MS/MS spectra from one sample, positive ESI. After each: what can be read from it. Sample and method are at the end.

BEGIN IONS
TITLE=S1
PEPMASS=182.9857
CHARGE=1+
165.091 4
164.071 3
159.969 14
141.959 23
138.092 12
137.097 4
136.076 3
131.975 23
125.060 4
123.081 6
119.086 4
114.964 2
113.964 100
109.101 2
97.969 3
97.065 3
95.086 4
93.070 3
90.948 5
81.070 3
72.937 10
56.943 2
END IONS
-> Reads as inorganic or metal-containing ion. Observed at 2.4 min.

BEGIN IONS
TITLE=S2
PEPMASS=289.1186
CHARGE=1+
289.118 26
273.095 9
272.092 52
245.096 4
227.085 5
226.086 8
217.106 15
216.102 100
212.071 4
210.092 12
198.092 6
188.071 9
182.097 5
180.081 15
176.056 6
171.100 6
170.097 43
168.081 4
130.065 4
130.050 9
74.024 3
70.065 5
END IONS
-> Tentatively O=C(O)CCC1NC(C(=O)O)Cc2c1[nH]c1ccccc21 (C15H16N2O4, [M+H]+). Class: Harmala alkaloids. Observed at 2.4 min.
Chance of each structure for C15H16N2O4 [M+H]+: O=C(O)CCC1NC(C(=O)O)Cc2c1[nH]c1ccccc21 0.57; O=C(O)CCC1(C(=O)O)NCCc2c1[nH]c1ccccc21 0.04; something else 0.39
Peak formulas, by exact mass: 70.065 C4H8N+; 130.050 C5H8NO3+; 168.081 C12H10N+; 170.097 C12H12N+; 180.081 C13H10N+; 182.097 C13H12N+; 188.071 C11H10NO2+; 198.092 C13H12NO+ loss of C2H5NO3; 210.092 C14H12NO+ loss of CH5NO3; 216.102 C13H14NO2+ loss of C2H3NO2; 226.086 C14H12NO2+ loss of CH5NO2; 272.092 C15H14NO4+ loss of NH3; 289.118 C15H17N2O4+ precursor

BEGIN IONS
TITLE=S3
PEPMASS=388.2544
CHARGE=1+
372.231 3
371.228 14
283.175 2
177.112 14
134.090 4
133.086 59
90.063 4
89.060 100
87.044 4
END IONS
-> Likely Octaethylene glycol, OCCOCCOCCOCCOCCOCCOCCOCCO (C16H34O9, [M+NH4]+). Class: Organooxygen compounds. Observed at 2.4 min.
Chance of each structure for C16H34O9 [M+NH4]+: Octaethylene glycol, OCCOCCOCCOCCOCCOCCOCCOCCO 0.90; something else 0.10
Peak formulas, by exact mass: 89.060 C4H9O2+ (piece *CCOCCO); 133.086 C6H13O3+ (piece *CCOCCOCCO); 177.112 C8H17O4+ (piece *CCOCCOCCOCCO); 371.228 C16H35O9+ loss of NH3

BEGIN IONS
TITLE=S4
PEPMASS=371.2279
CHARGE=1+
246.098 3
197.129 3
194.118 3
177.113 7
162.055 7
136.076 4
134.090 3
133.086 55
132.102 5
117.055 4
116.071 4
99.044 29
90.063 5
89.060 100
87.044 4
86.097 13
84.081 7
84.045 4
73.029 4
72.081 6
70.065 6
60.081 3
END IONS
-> By mass alone: 133.086 C6H13O3+, 132.102 C6H14NO2+, 99.044 C5H7O2+, 89.060 C4H9O2+, 86.097 C5H12N+, 84.081 C5H10N+, 72.081 C4H10N+, 70.065 C4H8N+. Possible markers: 133.086 (polyethylene glycol unit), 89.060 (polyethylene glycol unit). Formula: undetermined. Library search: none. Observed at 2.4 min.

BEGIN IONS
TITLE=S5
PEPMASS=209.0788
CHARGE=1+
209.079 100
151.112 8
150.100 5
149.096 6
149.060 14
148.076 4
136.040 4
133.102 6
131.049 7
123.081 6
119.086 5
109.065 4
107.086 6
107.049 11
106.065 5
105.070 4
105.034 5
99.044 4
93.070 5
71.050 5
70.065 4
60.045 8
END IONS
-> By mass alone: 123.081 C8H11O+, 109.065 C7H9O+, 107.086 C8H11+, 106.065 C7H8N+, 99.044 C5H7O2+, 93.070 C7H9+, 71.050 C4H7O+, 70.065 C4H8N+, 60.045 C2H6NO+. Possible markers: 70.065 (proline immonium). Formula: undetermined. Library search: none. Observed at 2.4 min.

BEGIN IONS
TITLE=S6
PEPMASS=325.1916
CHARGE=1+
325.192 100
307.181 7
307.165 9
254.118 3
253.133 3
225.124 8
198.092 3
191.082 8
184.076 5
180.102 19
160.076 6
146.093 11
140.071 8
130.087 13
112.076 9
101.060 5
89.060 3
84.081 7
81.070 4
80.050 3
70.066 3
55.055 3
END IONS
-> Ion formula probably C20H25N2O2+. Observed at 2.4 min.
Peak formulas, by exact mass: 55.055 C4H7+; 70.066 C4H8N+; 80.050 C5H6N+; 81.070 C6H9+; 84.081 C5H10N+; 101.060 C5H9O2+; 112.076 C6H10NO+; 130.087 C6H12NO2+; 140.071 C7H10NO2+; 160.076 C10H10NO+; 180.102 C10H14NO2+; 184.076 C12H10NO+; 191.082 C10H11N2O2+; 198.092 C13H12NO+; 253.133 C16H17N2O+ loss of C4H8O; 254.118 C16H16NO2+ loss of C4H9N; 307.181 C20H23N2O+ loss of H2O; 325.192 C20H25N2O2+ precursor

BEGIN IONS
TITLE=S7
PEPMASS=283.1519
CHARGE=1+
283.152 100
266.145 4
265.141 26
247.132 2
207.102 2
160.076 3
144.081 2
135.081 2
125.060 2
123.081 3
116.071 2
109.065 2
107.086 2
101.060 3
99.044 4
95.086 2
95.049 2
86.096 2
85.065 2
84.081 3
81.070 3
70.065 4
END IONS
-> Precursor loses H2O to 265.141. By mass alone: 144.081 C10H10N+, 116.071 C5H10NO2+, 107.086 C8H11+, 101.060 C5H9O2+, 99.044 C5H7O2+, 95.086 C7H11+, 86.096 C5H12N+, 85.065 C5H9O+, 84.081 C5H10N+, 81.070 C6H9+, 70.065 C4H8N+. Possible markers: 70.065 (proline immonium). Formula: undetermined. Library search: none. Observed at 2.4 min.

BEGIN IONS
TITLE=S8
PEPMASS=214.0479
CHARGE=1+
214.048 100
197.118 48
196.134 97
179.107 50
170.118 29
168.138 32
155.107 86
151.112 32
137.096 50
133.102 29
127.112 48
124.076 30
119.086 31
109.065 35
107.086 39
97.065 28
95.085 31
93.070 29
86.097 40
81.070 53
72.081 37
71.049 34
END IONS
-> Composition C10H9NNaO3+; not identified further. Another ion of the same compound would help confirm this. Much of the strong signal is not assigned to this ion. Observed at 2.4 min.

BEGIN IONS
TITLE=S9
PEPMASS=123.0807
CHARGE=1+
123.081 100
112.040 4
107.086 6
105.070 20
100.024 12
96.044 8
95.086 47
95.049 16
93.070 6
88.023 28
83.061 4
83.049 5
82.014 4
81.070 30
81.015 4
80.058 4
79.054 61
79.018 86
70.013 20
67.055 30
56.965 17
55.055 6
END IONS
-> Ion C8H11O+, likely [M+H]+ of C8H10O; structure open. Observed at 2.4 min.
Peak formulas, by exact mass: 55.055 C4H7+ loss of C4H4O; 67.055 C5H7+ loss of C3H4O; 79.018 C5H3O+ loss of C3H8; 79.054 C6H7+ loss of C2H4O; 81.070 C6H9+ loss of C2H2O; 83.049 C5H7O+ loss of C3H4; 93.070 C7H9+ loss of CH2O; 95.049 C6H7O+ loss of C2H4; 95.086 C7H11+ loss of CO; 105.070 C8H9+ loss of H2O; 123.081 C8H11O+ precursor

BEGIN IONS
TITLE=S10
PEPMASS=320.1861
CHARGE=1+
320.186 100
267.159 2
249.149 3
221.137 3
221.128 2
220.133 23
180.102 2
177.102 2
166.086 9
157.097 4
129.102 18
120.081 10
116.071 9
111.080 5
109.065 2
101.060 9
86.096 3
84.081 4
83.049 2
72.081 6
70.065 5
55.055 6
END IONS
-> Ion C18H26NO4+, likely [M+H]+ of C18H25NO4; structure open. A better scan would help confirm this. Observed at 2.5 min.
Peak formulas, by exact mass: 55.055 C4H7+; 70.065 C4H8N+; 72.081 C4H10N+; 83.049 C5H7O+; 84.081 C5H10N+; 86.096 C5H12N+; 101.060 C5H9O2+; 109.065 C7H9O+; 111.080 C7H11O+; 116.071 C5H10NO2+; 120.081 C8H10N+; 166.086 C9H12NO2+; 180.102 C10H14NO2+; 220.133 C13H18NO2+; 249.149 C15H21O3+ loss of C3H5NO; 267.159 C15H23O4+ loss of C3H3N; 320.186 C18H26NO4+ precursor

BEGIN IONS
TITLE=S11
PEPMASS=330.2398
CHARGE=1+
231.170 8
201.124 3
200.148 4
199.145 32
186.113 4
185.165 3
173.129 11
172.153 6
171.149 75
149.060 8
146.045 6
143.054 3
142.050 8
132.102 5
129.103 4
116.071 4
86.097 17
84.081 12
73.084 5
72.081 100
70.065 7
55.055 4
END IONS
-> Ion C16H32N3O4+, likely [M+H]+ of C16H31N3O4; structure open. Observed at 2.5 min.
Chance of each structure for C16H31N3O4 [M+H]+: Val-Val-Leu, CC(C)CC(NC(=O)C(NC(=O)C(N)C(C)C)C(C)C)C(=O)O 0.29; Val-Val-Ile, CCC(C)C(NC(=O)C(NC(=O)C(N)C(C)C)C(C)C)C(=O)O 0.18; something else 0.53
Peak formulas, by exact mass: 70.065 C4H8N+; 72.081 C4H10N+; 84.081 C5H10N+; 86.097 C5H12N+; 116.071 C5H10NO2+; 132.102 C6H14NO2+; 142.050 C6H8NO3+; 146.045 C5H8NO4+; 149.060 C9H9O2+; 171.149 C9H19N2O+; 173.129 C8H17N2O2+; 199.145 C10H19N2O2+; 231.170 C11H23N2O3+ loss of C5H9NO

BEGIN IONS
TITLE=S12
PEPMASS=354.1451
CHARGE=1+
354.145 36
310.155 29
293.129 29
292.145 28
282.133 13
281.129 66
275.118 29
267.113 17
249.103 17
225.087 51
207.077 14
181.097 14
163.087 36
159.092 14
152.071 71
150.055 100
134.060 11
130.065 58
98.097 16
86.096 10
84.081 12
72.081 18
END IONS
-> Tentatively Cc1ncc(CO)c(C2NC(C(=O)O)Cc3c2[nH]c2ccccc32)c1O (C19H19N3O4, [M+H]+). Observed at 2.5 min.
Chance of each structure for C19H19N3O4 [M+H]+: Cc1ncc(CO)c(C2NC(C(=O)O)Cc3c2[nH]c2ccccc32)c1O 0.52; something else 0.48
Peak formulas, by exact mass: 72.081 C4H10N+; 84.081 C5H10N+; 86.096 C5H12N+; 98.097 C6H12N+; 130.065 C9H8N+; 134.060 C8H8NO+; 150.055 C8H8NO2+; 152.071 C8H10NO2+; 159.092 C10H11N2+; 163.087 C9H11N2O+; 181.097 C9H13N2O2+; 207.077 C10H11N2O3+; 225.087 C10H13N2O4+; 249.103 C16H13N2O+; 267.113 C16H15N2O2+ loss of C3H5NO2; 275.118 C18H15N2O+ loss of CH5NO3; 281.129 C17H17N2O2+ loss of C2H3NO2; 292.145 C18H18N3O+ loss of CH2O3; 293.129 C18H17N2O2+ loss of CH3NO2; 310.155 C18H20N3O2+ loss of CO2; 354.145 C19H20N3O4+ precursor

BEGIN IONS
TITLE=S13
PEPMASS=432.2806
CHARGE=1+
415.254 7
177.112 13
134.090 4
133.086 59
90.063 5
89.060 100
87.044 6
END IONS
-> Likely Nonaethylene glycol, OCCOCCOCCOCCOCCOCCOCCOCCOCCO (C18H38O10, [M+NH4]+). Class: Organooxygen compounds. Observed at 2.5 min.
Chance of each structure for C18H38O10 [M+NH4]+: Nonaethylene glycol, OCCOCCOCCOCCOCCOCCOCCOCCOCCO 0.88; something else 0.12
Peak formulas, by exact mass: 87.044 C4H7O2+; 89.060 C4H9O2+ (piece *CCOCCO); 133.086 C6H13O3+ (piece *CCOCCOCCO); 177.112 C8H17O4+ (piece *CCOCCOCCOCCO); 415.254 C18H39O10+ loss of NH3

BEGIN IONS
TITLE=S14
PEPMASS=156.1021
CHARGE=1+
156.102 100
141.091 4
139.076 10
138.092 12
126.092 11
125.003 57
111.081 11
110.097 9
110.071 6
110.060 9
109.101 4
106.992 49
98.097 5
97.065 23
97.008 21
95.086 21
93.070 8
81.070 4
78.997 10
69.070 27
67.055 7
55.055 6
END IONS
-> Ion C8H14NO2+, likely [M+H]+ of C8H13NO2; structure open. Observed at 2.5 min.
Peak formulas, by exact mass: 55.055 C4H7+; 67.055 C5H7+ loss of C3H7NO2; 69.070 C5H9+ loss of C3H5NO2; 81.070 C6H9+ loss of C2H5NO2; 93.070 C7H9+ loss of CH5NO2; 95.086 C7H11+ loss of CH3NO2; 97.065 C6H9O+ loss of C2H5NO; 98.097 C6H12N+ loss of C2H2O2; 110.060 C6H8NO+ loss of C2H6O; 110.097 C7H12N+ loss of CH2O2; 111.081 C7H11O+ loss of CH3NO; 126.092 C7H12NO+ loss of CH2O; 138.092 C8H12NO+ loss of H2O; 139.076 C8H11O2+ loss of NH3; 156.102 C8H14NO2+ precursor

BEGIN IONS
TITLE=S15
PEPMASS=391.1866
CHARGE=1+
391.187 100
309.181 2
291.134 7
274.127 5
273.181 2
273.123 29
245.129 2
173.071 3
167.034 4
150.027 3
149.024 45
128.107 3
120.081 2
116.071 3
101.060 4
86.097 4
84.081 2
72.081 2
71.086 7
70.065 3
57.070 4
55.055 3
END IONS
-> Tentative formulas, best first: C20H27N2O6+ 0.76. If C20H27N2O6+: main product ions: 309.181 C16H25N2O4+, 291.134 C15H19N2O4+, 273.123 C15H17N2O3+, 245.129 C14H17N2O2+, 173.071 C10H9N2O+, 167.034 C8H7O4+, 149.024 C8H5O3+, 128.107 C7H14NO+, 120.081 C8H10N+, 116.071 C5H10NO2+, 101.060 C5H9O2+, 86.097 C5H12N+, 84.081 C5H10N+, 71.086 C5H11+, 70.065 C4H8N+, 57.070 C4H9+, 55.055 C4H7+. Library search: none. Observed at 2.5 min.

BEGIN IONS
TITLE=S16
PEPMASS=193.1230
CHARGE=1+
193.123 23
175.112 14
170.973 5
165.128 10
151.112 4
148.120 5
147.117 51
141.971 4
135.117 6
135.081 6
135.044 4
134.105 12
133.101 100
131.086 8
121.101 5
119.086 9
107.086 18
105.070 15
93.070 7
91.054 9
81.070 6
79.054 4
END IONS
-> Likely Jasmonic acid, CCC=CCC1C(=O)CCC1CC(=O)O (C12H18O3, [M+H-H2O]+). Observed at 2.5 min.
Chance of each structure for C12H18O3 [M+H-H2O]+: Jasmonic acid, CCC=CCC1C(=O)CCC1CC(=O)O 0.75; something else 0.25
Peak formulas, by exact mass: 79.054 C6H7+; 81.070 C6H9+; 91.054 C7H7+; 93.070 C7H9+; 105.070 C8H9+ loss of C4H8O2; 107.086 C8H11+ loss of C4H6O2; 119.086 C9H11+ loss of C3H6O2; 121.101 C9H13+ loss of C3H4O2; 131.086 C10H11+ loss of C2H6O2; 133.101 C10H13+ loss of C2H4O2; 135.044 C8H7O2+ loss of C4H10; 135.081 C9H11O+ loss of C3H6O; 135.117 C10H15+ loss of C2H2O2; 147.117 C11H15+ loss of CH2O2; 151.112 C10H15O+ loss of C2H2O; 165.128 C11H17O+ loss of CO; 175.112 C12H15O+ loss of H2O; 193.123 C12H17O2+ precursor

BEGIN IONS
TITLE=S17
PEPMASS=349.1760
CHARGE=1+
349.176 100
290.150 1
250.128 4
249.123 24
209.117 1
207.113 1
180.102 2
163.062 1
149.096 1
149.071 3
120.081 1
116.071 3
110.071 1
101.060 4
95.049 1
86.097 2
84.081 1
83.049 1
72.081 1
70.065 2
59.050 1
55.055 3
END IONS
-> Ion formula probably C18H25N2O5+. A better scan would help confirm this. Observed at 2.5 min.
Peak formulas, by exact mass: 55.055 C4H7+; 70.065 C4H8N+; 72.081 C4H10N+; 83.049 C5H7O+; 84.081 C5H10N+; 86.097 C5H12N+; 101.060 C5H9O2+; 116.071 C5H10NO2+; 120.081 C8H10N+; 149.071 C8H9N2O+; 180.102 C10H14NO2+; 207.113 C11H15N2O2+; 209.117 C12H17O3+; 249.123 C13H17N2O3+; 349.176 C18H25N2O5+ precursor

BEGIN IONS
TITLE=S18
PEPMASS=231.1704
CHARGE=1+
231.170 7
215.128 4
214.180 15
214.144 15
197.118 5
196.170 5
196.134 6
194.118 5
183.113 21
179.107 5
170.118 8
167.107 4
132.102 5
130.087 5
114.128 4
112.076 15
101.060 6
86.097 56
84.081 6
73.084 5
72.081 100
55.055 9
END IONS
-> Ion C11H23N2O3+, likely [M+H]+ of C11H22N2O3; structure open. Class: Carboxylic acids and derivatives. Observed at 2.6 min.
Chance of each structure for C11H22N2O3 [M+H]+: Valylleucine, CC(C)CC(NC(=O)C(N)C(C)C)C(=O)O 0.12; ValylIsoleucine, CCC(C)C(NC(=O)C(N)C(C)C)C(=O)O 0.07; something else 0.81
Peak formulas, by exact mass: 55.055 C4H7+; 72.081 C4H10N+; 84.081 C5H10N+; 86.097 C5H12N+; 101.060 C5H9O2+; 112.076 C6H10NO+; 114.128 C7H16N+; 130.087 C6H12NO2+; 132.102 C6H14NO2+ loss of C5H9NO; 167.107 C10H15O2+ loss of CH8N2O; 170.118 C9H16NO2+ loss of C2H7NO; 183.113 C9H15N2O2+ loss of C2H8O; 196.134 C11H18NO2+ loss of H2O + NH3; 214.144 C11H20NO3+ loss of NH3; 231.170 C11H23N2O3+ precursor

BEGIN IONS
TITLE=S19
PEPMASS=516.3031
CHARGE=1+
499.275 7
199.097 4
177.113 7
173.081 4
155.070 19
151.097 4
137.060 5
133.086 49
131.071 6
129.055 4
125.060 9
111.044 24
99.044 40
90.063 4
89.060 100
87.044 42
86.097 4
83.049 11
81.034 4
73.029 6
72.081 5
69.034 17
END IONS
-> Ion formula probably C22H46NO12+. Observed at 2.6 min.
Chance of each structure for C22H42O12 [M+NH4]+: OCCOCCOCCOCCOC1COC2C(OCCOCCOCCOCCO)COC12 0.28; O=C(CCCCC(=O)OCCOCCOCCOCCO)OCCOCCOCCOCCO 0.06; OCCOCCOCCOCCOCCOC1COC2C(OCCOCCOCCO)COC12 (in silico) 0.03; something else 0.63
Peak formulas, by exact mass: 69.034 C4H5O+; 73.029 C3H5O2+; 83.049 C5H7O+; 87.044 C4H7O2+; 89.060 C4H9O2+; 99.044 C5H7O2+; 111.044 C6H7O2+; 125.060 C7H9O2+; 129.055 C6H9O3+; 131.071 C6H11O3+; 133.086 C6H13O3+; 137.060 C8H9O2+; 151.097 C6H15O4+; 155.070 C8H11O3+; 173.081 C8H13O4+; 177.113 C8H17O4+; 199.097 C10H15O4+; 499.275 C22H43O12+ loss of NH3

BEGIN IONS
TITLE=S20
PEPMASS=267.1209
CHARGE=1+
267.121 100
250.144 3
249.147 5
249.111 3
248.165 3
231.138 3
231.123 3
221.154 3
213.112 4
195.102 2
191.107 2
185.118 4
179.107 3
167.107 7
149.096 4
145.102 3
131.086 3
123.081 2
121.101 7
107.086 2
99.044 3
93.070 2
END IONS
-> Precursor loses H2O to 249.111. By mass alone: 131.086 C10H11+, 123.081 C8H11O+, 121.101 C9H13+, 107.086 C8H11+, 99.044 C5H7O2+, 93.070 C7H9+. Formula: undetermined. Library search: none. Observed at 2.6 min.

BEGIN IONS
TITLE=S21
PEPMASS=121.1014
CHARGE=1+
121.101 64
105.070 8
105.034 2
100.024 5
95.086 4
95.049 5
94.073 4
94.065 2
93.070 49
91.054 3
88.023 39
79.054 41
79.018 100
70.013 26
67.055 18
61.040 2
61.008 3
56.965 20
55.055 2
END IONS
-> Composition C9H13+; not identified further. A better scan would help confirm this. Much of the strong signal is not assigned to this ion. Observed at 2.6 min.

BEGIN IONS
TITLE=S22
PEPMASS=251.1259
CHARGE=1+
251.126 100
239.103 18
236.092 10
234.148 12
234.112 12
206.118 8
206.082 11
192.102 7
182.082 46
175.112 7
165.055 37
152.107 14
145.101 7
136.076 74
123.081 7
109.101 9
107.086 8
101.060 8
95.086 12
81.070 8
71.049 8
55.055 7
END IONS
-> Ion formula probably C12H20NaO4+. A better scan would help confirm this. Observed at 2.6 min.

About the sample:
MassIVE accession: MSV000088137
